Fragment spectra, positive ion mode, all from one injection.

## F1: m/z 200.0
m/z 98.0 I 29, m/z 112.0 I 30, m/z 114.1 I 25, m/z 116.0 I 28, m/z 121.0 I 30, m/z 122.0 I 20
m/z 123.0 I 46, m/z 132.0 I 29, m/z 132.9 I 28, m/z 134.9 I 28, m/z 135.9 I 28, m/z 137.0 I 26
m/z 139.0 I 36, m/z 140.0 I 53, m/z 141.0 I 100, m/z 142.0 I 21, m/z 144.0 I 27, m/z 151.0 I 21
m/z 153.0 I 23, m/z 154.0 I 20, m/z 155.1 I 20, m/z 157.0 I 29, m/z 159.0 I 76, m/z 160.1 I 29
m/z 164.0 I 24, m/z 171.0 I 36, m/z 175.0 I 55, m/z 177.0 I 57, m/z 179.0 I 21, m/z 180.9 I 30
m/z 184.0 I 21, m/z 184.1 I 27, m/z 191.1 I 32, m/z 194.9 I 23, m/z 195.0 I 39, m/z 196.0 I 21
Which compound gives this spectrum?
Likely inorganic or metal-containing ion. A better scan would help confirm this. Eluted at 407 s.

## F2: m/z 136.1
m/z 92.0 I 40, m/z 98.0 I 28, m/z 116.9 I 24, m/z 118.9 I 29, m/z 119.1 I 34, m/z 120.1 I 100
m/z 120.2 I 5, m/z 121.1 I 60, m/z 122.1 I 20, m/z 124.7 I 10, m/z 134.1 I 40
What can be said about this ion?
Ion formula C9H14N+; adduct and structure open. A better scan would help confirm this. Eluted at 427 s.

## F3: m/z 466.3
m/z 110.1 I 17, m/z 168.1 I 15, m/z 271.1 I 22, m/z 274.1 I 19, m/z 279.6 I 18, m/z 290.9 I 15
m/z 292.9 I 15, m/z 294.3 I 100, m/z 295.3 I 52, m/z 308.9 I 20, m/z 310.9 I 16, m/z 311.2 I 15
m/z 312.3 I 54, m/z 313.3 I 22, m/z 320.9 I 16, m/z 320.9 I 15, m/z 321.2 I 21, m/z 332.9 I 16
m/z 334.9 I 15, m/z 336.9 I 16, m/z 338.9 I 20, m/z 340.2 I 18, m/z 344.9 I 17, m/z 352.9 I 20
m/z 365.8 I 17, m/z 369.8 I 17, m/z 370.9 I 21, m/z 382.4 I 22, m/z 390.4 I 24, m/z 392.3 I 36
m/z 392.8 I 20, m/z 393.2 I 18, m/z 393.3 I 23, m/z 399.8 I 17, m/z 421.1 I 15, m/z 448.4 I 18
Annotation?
Ion formula probably C23H49NO6P+. A better scan would help confirm this. Eluted at 416 s.

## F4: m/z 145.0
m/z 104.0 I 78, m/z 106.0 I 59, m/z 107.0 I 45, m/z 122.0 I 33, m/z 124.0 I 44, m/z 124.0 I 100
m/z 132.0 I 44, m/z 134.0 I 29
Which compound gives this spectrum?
Likely inorganic or metal-containing ion. A better scan would help confirm this. Eluted at 447 s.

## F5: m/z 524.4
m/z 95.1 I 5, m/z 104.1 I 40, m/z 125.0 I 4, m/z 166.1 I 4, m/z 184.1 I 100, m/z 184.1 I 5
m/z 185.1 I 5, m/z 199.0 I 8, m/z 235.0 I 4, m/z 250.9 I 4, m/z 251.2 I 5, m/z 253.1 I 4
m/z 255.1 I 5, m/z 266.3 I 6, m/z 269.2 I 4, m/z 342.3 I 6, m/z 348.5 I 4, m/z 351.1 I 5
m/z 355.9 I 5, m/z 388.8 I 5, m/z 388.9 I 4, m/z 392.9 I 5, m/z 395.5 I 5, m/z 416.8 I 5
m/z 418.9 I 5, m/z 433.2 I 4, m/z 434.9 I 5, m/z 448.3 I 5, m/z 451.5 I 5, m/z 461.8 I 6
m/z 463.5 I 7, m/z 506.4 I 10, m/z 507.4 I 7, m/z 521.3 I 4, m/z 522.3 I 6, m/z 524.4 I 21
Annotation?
Ion formula C26H55NO7P+; adduct and structure open. A better scan would help confirm this. Eluted at 413 s.

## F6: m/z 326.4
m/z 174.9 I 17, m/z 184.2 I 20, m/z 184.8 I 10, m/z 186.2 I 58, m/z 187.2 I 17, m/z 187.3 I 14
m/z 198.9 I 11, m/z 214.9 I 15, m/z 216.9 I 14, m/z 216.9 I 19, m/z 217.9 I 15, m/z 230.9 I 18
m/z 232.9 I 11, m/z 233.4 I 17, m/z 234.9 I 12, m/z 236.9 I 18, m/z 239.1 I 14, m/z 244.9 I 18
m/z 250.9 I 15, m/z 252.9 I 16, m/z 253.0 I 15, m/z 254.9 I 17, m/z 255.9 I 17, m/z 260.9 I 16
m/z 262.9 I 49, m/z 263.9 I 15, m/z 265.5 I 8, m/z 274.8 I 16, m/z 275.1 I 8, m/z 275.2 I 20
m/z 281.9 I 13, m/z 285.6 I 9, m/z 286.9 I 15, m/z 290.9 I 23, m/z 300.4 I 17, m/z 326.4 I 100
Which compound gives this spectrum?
Ion formula probably C22H48N+. A better scan would help confirm this. Eluted at 419 s.

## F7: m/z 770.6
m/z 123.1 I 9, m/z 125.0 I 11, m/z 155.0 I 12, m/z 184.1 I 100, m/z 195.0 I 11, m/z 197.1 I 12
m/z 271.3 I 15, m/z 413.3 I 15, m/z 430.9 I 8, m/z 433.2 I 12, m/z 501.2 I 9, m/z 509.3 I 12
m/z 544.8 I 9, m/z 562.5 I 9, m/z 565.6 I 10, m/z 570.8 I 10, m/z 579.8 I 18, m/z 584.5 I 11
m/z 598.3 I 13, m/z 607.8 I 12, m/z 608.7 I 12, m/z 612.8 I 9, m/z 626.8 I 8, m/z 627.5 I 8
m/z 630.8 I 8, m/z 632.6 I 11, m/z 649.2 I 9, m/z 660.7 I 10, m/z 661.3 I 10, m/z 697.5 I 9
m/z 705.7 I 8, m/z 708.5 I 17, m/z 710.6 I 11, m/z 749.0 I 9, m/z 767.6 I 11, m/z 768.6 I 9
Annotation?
Ion formula C44H85NO7P+; adduct and structure open. A better scan would help confirm this. Eluted at 444 s.

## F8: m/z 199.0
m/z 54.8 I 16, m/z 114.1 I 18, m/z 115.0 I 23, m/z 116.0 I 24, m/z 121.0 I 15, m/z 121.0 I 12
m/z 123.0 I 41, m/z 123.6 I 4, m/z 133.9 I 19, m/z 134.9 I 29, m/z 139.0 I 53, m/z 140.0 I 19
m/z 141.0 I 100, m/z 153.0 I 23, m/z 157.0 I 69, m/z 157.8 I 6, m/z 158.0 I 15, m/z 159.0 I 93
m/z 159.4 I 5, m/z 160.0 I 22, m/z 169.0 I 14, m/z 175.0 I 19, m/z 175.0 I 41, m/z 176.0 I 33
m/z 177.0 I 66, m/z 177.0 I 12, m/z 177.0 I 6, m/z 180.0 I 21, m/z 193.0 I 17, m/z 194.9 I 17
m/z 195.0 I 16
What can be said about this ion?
Likely inorganic or metal-containing ion. A better scan would help confirm this. Eluted at 419 s.

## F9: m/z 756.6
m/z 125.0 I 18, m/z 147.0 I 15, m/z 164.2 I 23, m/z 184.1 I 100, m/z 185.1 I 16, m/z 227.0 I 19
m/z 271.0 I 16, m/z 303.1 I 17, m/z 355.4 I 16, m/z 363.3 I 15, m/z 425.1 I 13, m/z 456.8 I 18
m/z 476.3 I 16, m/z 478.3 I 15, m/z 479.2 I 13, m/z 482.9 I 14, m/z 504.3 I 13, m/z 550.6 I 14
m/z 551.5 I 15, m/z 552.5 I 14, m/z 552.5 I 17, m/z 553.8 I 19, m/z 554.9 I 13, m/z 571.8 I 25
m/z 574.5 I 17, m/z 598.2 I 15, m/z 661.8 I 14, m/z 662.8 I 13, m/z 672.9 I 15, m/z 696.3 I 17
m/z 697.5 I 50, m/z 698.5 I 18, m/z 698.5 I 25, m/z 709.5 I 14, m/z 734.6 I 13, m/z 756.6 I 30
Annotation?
Ion formula probably C42H79NO8P+. A better scan would help confirm this. Eluted at 469 s.

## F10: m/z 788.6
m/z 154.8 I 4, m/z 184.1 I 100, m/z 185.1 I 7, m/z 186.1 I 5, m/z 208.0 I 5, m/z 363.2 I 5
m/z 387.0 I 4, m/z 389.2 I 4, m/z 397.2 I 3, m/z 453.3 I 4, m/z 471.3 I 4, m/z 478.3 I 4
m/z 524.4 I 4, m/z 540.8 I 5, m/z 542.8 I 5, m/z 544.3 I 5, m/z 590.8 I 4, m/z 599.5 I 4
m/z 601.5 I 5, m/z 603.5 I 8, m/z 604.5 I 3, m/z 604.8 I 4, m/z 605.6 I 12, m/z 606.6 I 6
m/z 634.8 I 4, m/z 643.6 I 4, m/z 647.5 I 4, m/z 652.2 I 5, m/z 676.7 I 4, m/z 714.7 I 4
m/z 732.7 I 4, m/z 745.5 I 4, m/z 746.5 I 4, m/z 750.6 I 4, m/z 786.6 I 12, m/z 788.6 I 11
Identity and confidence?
C44H87NO8P+; most likely C44H86NO8P as [M+H]+. No structure assigned. Class: Glycerophospholipids. A better scan would help confirm this. Eluted at 486 s.

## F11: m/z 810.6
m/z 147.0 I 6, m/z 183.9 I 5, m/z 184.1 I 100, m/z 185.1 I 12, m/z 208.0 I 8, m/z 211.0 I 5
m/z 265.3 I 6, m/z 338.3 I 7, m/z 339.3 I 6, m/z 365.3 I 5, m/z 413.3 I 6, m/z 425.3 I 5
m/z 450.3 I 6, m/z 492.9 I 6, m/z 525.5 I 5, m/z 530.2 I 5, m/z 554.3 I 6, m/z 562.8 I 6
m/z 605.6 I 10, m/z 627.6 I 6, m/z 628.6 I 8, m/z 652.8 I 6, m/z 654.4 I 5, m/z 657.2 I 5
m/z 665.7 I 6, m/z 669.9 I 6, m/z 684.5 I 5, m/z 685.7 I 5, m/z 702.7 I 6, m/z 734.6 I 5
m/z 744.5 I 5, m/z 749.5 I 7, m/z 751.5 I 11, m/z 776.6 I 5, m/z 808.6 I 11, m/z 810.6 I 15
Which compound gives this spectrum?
A weak lead: PC 38:4, C46H84NO8P, [M+H]+. A better scan would help confirm this. Eluted at 489 s.

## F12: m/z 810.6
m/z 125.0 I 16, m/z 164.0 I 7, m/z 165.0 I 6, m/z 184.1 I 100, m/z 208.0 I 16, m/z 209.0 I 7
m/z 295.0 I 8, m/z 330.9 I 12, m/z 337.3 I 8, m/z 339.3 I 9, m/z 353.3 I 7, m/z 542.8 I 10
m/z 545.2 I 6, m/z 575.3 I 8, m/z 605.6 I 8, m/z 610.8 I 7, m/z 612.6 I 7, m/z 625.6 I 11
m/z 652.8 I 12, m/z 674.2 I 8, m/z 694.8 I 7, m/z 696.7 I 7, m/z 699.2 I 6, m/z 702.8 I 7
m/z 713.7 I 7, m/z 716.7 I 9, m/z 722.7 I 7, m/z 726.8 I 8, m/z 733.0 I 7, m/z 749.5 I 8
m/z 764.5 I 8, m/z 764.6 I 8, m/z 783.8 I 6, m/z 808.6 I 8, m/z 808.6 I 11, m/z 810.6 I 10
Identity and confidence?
Likely the lipid PC 38:4 (C46H84NO8P, [M+H]+). A better scan would help confirm this. Eluted at 463 s.

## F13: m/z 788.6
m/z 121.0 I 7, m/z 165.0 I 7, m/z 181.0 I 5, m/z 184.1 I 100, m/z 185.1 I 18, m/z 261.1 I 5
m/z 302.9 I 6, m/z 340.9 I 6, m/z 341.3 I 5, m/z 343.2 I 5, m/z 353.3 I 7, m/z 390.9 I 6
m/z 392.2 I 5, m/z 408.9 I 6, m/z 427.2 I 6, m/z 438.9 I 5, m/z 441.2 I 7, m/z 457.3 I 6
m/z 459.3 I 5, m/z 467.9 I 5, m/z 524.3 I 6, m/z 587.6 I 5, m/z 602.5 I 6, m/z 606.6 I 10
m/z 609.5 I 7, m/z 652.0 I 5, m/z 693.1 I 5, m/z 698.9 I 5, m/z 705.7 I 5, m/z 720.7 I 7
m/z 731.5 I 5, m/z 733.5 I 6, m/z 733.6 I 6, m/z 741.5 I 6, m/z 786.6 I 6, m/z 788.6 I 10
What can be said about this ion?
A weak lead: PC 36:1, C44H86NO8P, [M+H]+. A better scan would help confirm this. Eluted at 457 s.

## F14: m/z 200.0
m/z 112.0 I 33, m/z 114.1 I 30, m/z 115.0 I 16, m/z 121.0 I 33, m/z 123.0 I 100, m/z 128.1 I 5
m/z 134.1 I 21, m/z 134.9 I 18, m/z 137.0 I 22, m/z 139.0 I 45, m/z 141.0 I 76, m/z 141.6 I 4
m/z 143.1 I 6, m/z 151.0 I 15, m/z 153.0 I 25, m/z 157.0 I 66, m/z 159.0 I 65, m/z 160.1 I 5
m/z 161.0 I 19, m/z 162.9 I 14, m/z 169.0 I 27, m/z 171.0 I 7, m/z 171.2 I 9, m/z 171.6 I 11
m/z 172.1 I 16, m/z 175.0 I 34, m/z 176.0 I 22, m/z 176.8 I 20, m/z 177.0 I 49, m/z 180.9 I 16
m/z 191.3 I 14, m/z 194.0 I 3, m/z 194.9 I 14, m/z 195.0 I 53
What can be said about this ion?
Likely inorganic or metal-containing ion. A better scan would help confirm this. Eluted at 430 s.

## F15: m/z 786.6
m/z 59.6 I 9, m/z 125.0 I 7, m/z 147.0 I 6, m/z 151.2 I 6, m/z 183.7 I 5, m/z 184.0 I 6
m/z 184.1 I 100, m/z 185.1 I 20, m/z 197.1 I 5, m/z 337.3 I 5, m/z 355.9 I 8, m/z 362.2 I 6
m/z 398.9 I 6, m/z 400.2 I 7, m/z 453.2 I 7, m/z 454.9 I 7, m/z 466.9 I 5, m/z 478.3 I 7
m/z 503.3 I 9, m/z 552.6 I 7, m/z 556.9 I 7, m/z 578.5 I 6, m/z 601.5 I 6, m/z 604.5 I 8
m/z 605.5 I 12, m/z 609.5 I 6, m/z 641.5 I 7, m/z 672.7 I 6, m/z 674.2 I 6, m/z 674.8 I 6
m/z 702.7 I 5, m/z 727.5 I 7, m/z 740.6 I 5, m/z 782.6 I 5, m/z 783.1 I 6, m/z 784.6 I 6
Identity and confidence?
Ion formula probably C44H85NO8P+. A better scan would help confirm this. Eluted at 464 s.

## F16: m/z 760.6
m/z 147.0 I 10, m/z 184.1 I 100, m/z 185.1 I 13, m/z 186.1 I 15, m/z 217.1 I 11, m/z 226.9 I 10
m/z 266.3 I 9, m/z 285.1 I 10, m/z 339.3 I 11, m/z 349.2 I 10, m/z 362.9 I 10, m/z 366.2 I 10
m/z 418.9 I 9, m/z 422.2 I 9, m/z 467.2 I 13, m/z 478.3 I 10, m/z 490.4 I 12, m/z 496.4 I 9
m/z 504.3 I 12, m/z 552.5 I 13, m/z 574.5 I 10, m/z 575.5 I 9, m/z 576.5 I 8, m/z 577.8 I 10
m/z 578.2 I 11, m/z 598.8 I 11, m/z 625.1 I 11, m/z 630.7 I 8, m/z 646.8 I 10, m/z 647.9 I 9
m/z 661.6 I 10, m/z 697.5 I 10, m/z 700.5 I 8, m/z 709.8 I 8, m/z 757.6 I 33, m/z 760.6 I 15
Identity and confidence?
Ion formula C42H83NO8P+; adduct and structure open. A better scan would help confirm this. Eluted at 466 s.

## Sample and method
Sample origin: Homo sapiens
Mass spectrometer: maXis
Study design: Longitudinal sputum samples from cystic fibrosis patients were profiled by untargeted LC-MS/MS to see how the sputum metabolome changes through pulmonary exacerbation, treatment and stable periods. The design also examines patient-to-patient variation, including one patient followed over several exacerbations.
Clinical group: cystic fibrosis
Method: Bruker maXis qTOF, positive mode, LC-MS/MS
Material: sputum
Extract: ethyl acetate then methanol
Project: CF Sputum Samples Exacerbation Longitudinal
